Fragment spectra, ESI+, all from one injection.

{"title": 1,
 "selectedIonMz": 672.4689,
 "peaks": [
  {"mass_to_charge": 219.104, "I": 10},
  {"mass_to_charge": 283.207, "I": 8, "label": "C20H27O+"},
  {"mass_to_charge": 299.228, "I": 8},
  {"mass_to_charge": 301.211, "I": 81},
  {"mass_to_charge": 302.223, "I": 15},
  {"mass_to_charge": 319.230, "I": 28},
  {"mass_to_charge": 320.229, "I": 10},
  {"mass_to_charge": 337.236, "I": 100, "label": "C20H33O4+"},
  {"mass_to_charge": 337.333, "I": 16},
  {"mass_to_charge": 338.241, "I": 17}
]}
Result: Ion formula probably C36H66NO10+. RT 14.9 min.

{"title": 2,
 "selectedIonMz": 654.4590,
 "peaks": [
  {"mass_to_charge": 81.069, "I": 13, "label": "C6H9+"},
  {"mass_to_charge": 149.131, "I": 5, "label": "C11H17+"},
  {"mass_to_charge": 163.146, "I": 7},
  {"mass_to_charge": 255.213, "I": 16, "label": "C19H27+"},
  {"mass_to_charge": 256.211, "I": 7},
  {"mass_to_charge": 283.209, "I": 6},
  {"mass_to_charge": 284.228, "I": 5},
  {"mass_to_charge": 301.214, "I": 100, "label": "C20H29O2+"},
  {"mass_to_charge": 302.218, "I": 25},
  {"mass_to_charge": 319.229, "I": 8, "label": "C20H31O3+"}
]}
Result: Ion formula probably C36H64NO9+. Another ion of the same compound would help confirm this. RT 14.8 min.

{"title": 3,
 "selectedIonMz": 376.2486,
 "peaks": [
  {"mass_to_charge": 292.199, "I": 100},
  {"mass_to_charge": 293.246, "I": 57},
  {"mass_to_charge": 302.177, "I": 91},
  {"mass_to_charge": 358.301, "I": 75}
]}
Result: Ion formula probably C22H34NO4+. RT 23.0 min.

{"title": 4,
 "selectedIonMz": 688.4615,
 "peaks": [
  {"mass_to_charge": 289.226, "I": 6},
  {"mass_to_charge": 299.206, "I": 11},
  {"mass_to_charge": 303.225, "I": 7},
  {"mass_to_charge": 317.210, "I": 30, "label": "C20H29O3+"},
  {"mass_to_charge": 318.221, "I": 11, "label": "C23H28N+"},
  {"mass_to_charge": 319.241, "I": 16, "label": "C24H31+"},
  {"mass_to_charge": 333.265, "I": 7, "label": "C18H37O5+"},
  {"mass_to_charge": 335.221, "I": 100, "label": "C20H31O4+"},
  {"mass_to_charge": 336.225, "I": 18},
  {"mass_to_charge": 353.226, "I": 9, "label": "C27H29+"}
]}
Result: Ion formula probably C36H66NO11+. RT 19.2 min.

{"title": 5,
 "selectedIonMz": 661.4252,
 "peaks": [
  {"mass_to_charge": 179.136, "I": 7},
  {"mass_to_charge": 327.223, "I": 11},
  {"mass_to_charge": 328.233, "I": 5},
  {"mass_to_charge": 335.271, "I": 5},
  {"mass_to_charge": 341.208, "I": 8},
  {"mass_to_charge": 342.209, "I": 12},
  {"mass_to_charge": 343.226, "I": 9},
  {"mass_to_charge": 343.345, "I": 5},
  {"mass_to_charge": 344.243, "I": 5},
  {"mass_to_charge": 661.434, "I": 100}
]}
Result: Ion formula probably C36H62NaO9+. Another ion of the same compound would help confirm this. RT 23.8 min.

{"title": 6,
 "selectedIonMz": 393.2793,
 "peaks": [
  {"mass_to_charge": 269.210, "I": 2},
  {"mass_to_charge": 293.190, "I": 3},
  {"mass_to_charge": 302.185, "I": 4},
  {"mass_to_charge": 376.257, "I": 100, "label": "C21H34N3O3+"},
  {"mass_to_charge": 377.262, "I": 27}
]}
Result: [M+NH4]+ of C21H33N3O3; best candidate, uncertain: CC(C)(C)C(=O)Nc1cc(NC(=O)C(C)(C)C)cc(NC(=O)C(C)(C)C)c1. RT 27.0 min.
Possible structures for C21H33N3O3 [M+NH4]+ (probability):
  0.57 CC(C)(C)C(=O)Nc1cc(NC(=O)C(C)(C)C)cc(NC(=O)C(C)(C)C)c1
  0.43 not listed

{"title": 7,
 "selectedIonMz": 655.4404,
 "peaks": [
  {"mass_to_charge": 157.098, "I": 10},
  {"mass_to_charge": 159.116, "I": 11, "label": "C12H15+"},
  {"mass_to_charge": 177.131, "I": 16},
  {"mass_to_charge": 255.210, "I": 10, "label": "C19H27+"},
  {"mass_to_charge": 273.221, "I": 13, "label": "C19H29O+"},
  {"mass_to_charge": 283.206, "I": 24, "label": "C20H27O+"},
  {"mass_to_charge": 284.209, "I": 8},
  {"mass_to_charge": 301.216, "I": 100, "label": "C20H29O2+"},
  {"mass_to_charge": 302.223, "I": 19},
  {"mass_to_charge": 319.229, "I": 16, "label": "C20H31O3+"}
]}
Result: Ion formula probably C36H63O10+. RT 16.3 min.

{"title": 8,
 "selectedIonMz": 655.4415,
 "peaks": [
  {"mass_to_charge": 161.133, "I": 9, "label": "C12H17+"},
  {"mass_to_charge": 255.210, "I": 18, "label": "C19H27+"},
  {"mass_to_charge": 273.221, "I": 49, "label": "C19H29O+"},
  {"mass_to_charge": 274.227, "I": 10},
  {"mass_to_charge": 283.203, "I": 15, "label": "C20H27O+"},
  {"mass_to_charge": 291.229, "I": 11, "label": "C19H31O2+"},
  {"mass_to_charge": 301.217, "I": 62, "label": "C20H29O2+"},
  {"mass_to_charge": 302.220, "I": 11},
  {"mass_to_charge": 319.226, "I": 100, "label": "C20H31O3+"},
  {"mass_to_charge": 320.231, "I": 18}
]}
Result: Ion formula probably C36H63O10+. RT 11.7 min.

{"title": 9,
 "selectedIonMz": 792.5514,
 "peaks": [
  {"mass_to_charge": 259.201, "I": 16},
  {"mass_to_charge": 261.223, "I": 10, "label": "C18H29O+"},
  {"mass_to_charge": 333.233, "I": 10},
  {"mass_to_charge": 335.257, "I": 100, "label": "C21H35O3+"},
  {"mass_to_charge": 336.258, "I": 27},
  {"mass_to_charge": 337.267, "I": 15},
  {"mass_to_charge": 595.491, "I": 11},
  {"mass_to_charge": 596.482, "I": 12},
  {"mass_to_charge": 613.478, "I": 42},
  {"mass_to_charge": 614.486, "I": 23}
]}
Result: Ion formula probably C45H79NO8P+. RT 24.8 min.

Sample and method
Organism: Eremophila linsmithii
Acquired on: micrOTOF-Q II
This injection: setting: eremean; material: leaf extract; phylogenetic clade: h11
Title: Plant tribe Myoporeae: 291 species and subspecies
